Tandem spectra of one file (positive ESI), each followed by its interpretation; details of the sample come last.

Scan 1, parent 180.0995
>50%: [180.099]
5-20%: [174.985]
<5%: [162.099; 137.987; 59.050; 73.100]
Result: Ion formula C8H15NNaO2+; adduct and structure open. This ion alone may not settle the call. Energy setting: 30.

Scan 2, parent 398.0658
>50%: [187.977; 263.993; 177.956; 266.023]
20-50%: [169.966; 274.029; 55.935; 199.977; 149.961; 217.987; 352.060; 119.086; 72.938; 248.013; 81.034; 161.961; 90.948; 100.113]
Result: Likely inorganic or metal-containing ion. Confidence 0.80. Energy setting: 30.

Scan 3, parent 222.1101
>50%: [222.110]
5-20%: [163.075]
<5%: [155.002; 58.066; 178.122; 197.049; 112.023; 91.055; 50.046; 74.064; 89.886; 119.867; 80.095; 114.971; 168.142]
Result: Ion formula C10H17NNaO3+; adduct and structure open. This ion alone may not settle the call. Energy setting: 30.

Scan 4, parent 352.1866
>50%: [72.081 [C4H10N+]; 166.086 [C9H12NO2+]]
20-50%: [187.108 [C8H15N2O3+]; 253.118 [C12H17N2O4+ (C5H9NO lost)]; 120.081 [C8H10N+]; 159.113 [C7H15N2O2+]]
5-20%: [60.045 [C2H6NO+]; 207.113 [C11H15N2O2+]; 352.187 [precursor]; 55.055 [C4H7+]; 235.107]
<5%: [334.176 [C17H24N3O4+ (H2O lost)]; 328.120; 221.821; 141.102; 318.259; 145.871]
Result: [M+H]+ of C17H25N3O5; probably Val-Ser-Phe, CC(C)C(N)C(=O)NC(CO)C(=O)NC(Cc1ccccc1)C(=O)O or a near isomer. Likely class: Polypeptides. Confidence 0.74. Energy setting: 30.
Structure candidates for C17H25N3O5 [M+H]+, most likely first: Val-Ser-Phe, CC(C)C(N)C(=O)NC(CO)C(=O)NC(Cc1ccccc1)C(=O)O (0.74); something else (0.26)

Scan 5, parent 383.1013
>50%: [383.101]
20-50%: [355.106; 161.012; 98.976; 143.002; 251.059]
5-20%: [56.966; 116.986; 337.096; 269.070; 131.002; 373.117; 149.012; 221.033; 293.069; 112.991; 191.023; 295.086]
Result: Likely calcium adduct ion: CaC16H23O8+. A better scan would help confirm this. Confidence 0.81. Energy setting: 30.

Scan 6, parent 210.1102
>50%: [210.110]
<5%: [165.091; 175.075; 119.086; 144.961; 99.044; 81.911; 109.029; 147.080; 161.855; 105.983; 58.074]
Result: Ion formula C9H17NNaO3+; adduct and structure open. This ion alone may not settle the call. Energy setting: 30.

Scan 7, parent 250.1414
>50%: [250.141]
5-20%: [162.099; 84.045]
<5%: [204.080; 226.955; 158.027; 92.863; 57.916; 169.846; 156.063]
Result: Ion formula probably C12H21NNaO3+. Energy setting: 30.

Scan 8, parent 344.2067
>50%: [135.081 [C9H11O+]; 165.076 [C6H13O5+]; 299.149 [C15H23O6+ (C2H7N lost)]]
20-50%: [129.055 [C6H9O3+]; 69.034 [C4H5O+]; 107.086 [C8H11+]]
5-20%: [147.065 [C6H11O4+]; 344.207 [precursor]; 111.044 [C6H7O2+]; 83.050 [C5H7O+]; 119.086 [C9H11+]; 85.029 [C4H5O2+]]
<5%: [87.044; 83.947; 121.967; 219.896; 54.032; 113.843]
Result: Ion formula probably C17H30NO6+. Confidence 0.64. Energy setting: 30.

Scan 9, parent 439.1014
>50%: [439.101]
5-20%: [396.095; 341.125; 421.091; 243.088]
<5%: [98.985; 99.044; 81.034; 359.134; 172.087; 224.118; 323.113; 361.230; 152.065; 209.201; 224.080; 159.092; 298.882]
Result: C17H20N4O8P+; most likely C17H19N4O8P as [M+H]+. No structure assigned. Energy setting: 30.

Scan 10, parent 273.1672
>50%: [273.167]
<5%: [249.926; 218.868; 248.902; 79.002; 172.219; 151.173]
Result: Ion formula C12H26NaO5+; adduct and structure open. This ion alone may not settle the call. Energy setting: 30.

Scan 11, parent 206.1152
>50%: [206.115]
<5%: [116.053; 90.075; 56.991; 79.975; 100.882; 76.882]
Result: Ion formula C10H17NNaO2+; adduct and structure open. This ion alone may not settle the call. Energy setting: 30.

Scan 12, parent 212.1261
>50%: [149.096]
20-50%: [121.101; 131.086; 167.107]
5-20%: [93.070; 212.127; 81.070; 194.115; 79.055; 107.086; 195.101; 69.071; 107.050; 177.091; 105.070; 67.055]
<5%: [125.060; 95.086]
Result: Precursor loses H2O to 194.115. Energy setting: 30.

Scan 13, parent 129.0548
>50%: [55.935; 83.050 [C5H7O+ (CH2O2 lost)]; 85.029 [C4H5O2+ (C2H4O lost)]]
20-50%: [69.034 [C4H5O+ (C2H4O2 lost)]; 55.055 [C4H7+ (C2H2O3 lost)]; 88.969; 112.112]
5-20%: [70.959; 111.044 [C6H7O2+ (H2O lost)]; 55.019 [C3H3O+ (C3H6O2 lost)]; 71.050 [C4H7O+ (C2H2O2 lost)]; 57.034 [C3H5O+ (C3H4O2 lost)]; 84.081; 72.938; 61.029 [C2H5O2+ (C4H4O lost)]; 87.945; 106.980; 129.055 [precursor]]
Result: Ion formula C6H9O3+; adduct and structure open. Possibly formed in the source. Confidence 1.00. Energy setting: 30.

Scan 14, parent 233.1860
>50%: [170.118 [C9H16NO2+ (C2H9NO lost)]]
5-20%: [188.128 [C9H18NO3+ (C2H7N lost)]; 125.096 [C8H13O+]; 153.091; 84.960; 135.080]
<5%: [107.086 [C8H11+]; 212.922; 142.123; 152.107; 124.112; 85.048; 96.108; 122.097; 73.895]
Result: C11H25N2O3+; most likely C11H21NO3 as [M+NH4]+. No structure assigned. Confidence 0.84. Energy setting: 30.
Structure candidates for C11H21NO3 [M+NH4]+, most likely first: CN(C)C(=O)CCCCCCCC(=O)O (in silico) (0.08); ethyl 9-amino-9-oxononanoate, CCOC(=O)CCCCCCCC(N)=O (0.06); something else (0.86)

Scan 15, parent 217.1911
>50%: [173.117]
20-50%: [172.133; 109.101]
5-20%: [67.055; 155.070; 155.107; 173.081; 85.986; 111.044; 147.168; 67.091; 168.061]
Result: Precursor loses C2H7N to 172.133. Small ions: 172.133 C9H18NO2+, 109.101 C8H13+. Energy setting: 30.

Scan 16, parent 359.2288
>50%: [132.102 [C6H14NO2+]; 183.113 [C9H15N2O2+]; 341.218; 182.129 [C9H16N3O+]; 86.097 [C5H12N+]; 72.081 [C4H10N+]]
20-50%: [83.061 [C4H7N2+]; 200.140 [C9H18N3O2+]; 84.045 [C4H6NO+]; 210.123 [C10H16N3O2+]; 228.134 [C10H18N3O3+]; 359.227 [precursor]; 138.091 [C8H12NO+]]
5-20%: [155.118 [C8H15N2O+]; 342.201; 211.108 [C10H15N2O3+]; 189.844; 101.071 [C4H9N2O+]]
Result: [M+H]+ of C16H30N4O5; a weak lead is Gln-Val-Leu, CC(C)CC(NC(=O)C(NC(=O)C(N)CCC(N)=O)C(C)C)C(=O)O or something close to it. Confidence 0.51. Energy setting: 30.
Structure candidates for C16H30N4O5 [M+H]+, most likely first: Gln-Val-Leu, CC(C)CC(NC(=O)C(NC(=O)C(N)CCC(N)=O)C(C)C)C(=O)O (0.33); Gln-Val-Ile, CCC(C)C(NC(=O)C(NC(=O)C(N)CCC(N)=O)C(C)C)C(=O)O (0.12); something else (0.55)

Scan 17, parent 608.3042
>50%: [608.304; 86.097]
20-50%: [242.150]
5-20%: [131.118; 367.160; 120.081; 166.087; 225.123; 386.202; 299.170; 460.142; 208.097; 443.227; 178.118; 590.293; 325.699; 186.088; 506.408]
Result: Small ions: 131.118 C6H15N2O+, 120.081 C8H10N+, 86.097 C5H12N+. Possible markers: 120.081 (phenylalanine immonium), 86.097 (leucine or isoleucine immonium). Formula candidates: C27H42N7O9+, score 0.12. Energy setting: 30.

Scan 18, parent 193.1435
>50%: [59.050 [C3H7O+]]
5-20%: [135.044; 146.962; 111.930; 114.959]
Result: C9H21O4+; most likely C9H20O4 as [M+H]+. No structure assigned. Confidence 0.88. Energy setting: 30.

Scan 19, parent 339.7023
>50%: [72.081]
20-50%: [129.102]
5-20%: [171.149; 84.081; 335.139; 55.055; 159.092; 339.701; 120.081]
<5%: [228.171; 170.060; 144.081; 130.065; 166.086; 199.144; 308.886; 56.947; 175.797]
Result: Small ions: 129.102 C6H13N2O+, 120.081 C8H10N+, 84.081 C5H10N+, 72.081 C4H10N+. Energy setting: 30.

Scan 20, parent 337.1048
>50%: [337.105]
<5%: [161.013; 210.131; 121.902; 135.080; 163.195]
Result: Ion formula C15H22KO6+; adduct and structure open. This ion alone may not settle the call. Energy setting: 30.

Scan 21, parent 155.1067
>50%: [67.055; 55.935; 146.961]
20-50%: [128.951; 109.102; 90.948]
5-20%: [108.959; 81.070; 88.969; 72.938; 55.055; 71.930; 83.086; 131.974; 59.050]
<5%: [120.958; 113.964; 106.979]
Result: Ion formula C9H15O2+; adduct and structure open. This ion alone may not settle the call. Some main peaks are unassigned, so the spectrum may be mixed. Energy setting: 30.

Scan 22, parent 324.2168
>50%: [289.180; 135.080 [C9H11O+]; 306.206; 271.169; 149.096 [C10H13O+]]
20-50%: [324.216 [precursor]; 111.081 [C7H11O+]; 208.133 [C12H18NO2+]; 243.174 [C17H23O+ (CH7NO3 lost)]; 177.091 [C11H13O2+]; 191.106; 95.050 [C6H7O+]]
5-20%: [307.190; 163.111 [C11H15O+]; 139.075 [C8H11O2+]; 145.101 [C11H13+]; 107.086 [C8H11+]; 319.765]
Result: Ion formula C18H30NO4+; adduct and structure open. Confidence 0.97. Energy setting: 30.

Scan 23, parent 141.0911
>50%: [95.086 [C7H11+ (CH2O2 lost)]; 67.055 [C5H7+ (C3H6O2 lost)]]
5-20%: [69.071 [C5H9+ (C3H4O2 lost)]; 116.972; 131.974; 113.964; 72.938; 93.070 [C7H9+ (CH4O2 lost)]; 55.946; 56.943; 55.055 [C4H7+ (C4H6O2 lost)]; 67.936; 118.968; 97.065 [C6H9O+ (C2H4O lost)]; 79.055 [C6H7+ (C2H6O2 lost)]; 57.034 [C3H5O+ (C5H8O lost)]; 90.948; 112.967]
Result: C8H13O2+; most likely C8H12O2 as [M+H]+. No structure assigned. Confidence 0.84. Energy setting: 30.

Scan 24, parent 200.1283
>50%: [137.096 [C9H13O+ (CH5NO2 lost)]; 119.086 [C9H11+ (CH7NO3 lost)]; 165.091 [C10H13O2+ (H2O + NH3 lost)]]
20-50%: [123.081 [C8H11O+ (C2H7NO2 lost)]; 91.055 [C7H7+]; 147.081 [C10H11O+ (2 H2O + NH3 lost)]; 67.055 [C5H7+]; 95.086 [C7H11+]; 81.070 [C6H9+]; 79.055 [C6H7+]; 93.070 [C7H9+]; 121.065 [C8H9O+ (C2H9NO2 lost)]; 159.969; 85.029 [C4H5O2+]]
5-20%: [109.101 [C8H13+ (C2H5NO3 lost)]; 125.096 [C8H13O+ (C2H5NO2 lost)]; 83.086 [C6H11+]; 146.961]
Result: C10H18NO3+; most likely C10H14O3 as [M+NH4]+. No structure assigned. Confidence 0.83. Energy setting: 30.

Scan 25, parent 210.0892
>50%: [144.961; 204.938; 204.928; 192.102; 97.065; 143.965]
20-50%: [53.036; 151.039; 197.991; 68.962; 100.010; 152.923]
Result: Ion formula C9H17KNO2+; adduct and structure open. This ion alone may not settle the call. Some main peaks are unassigned, so the spectrum may be mixed. Energy setting: 30.
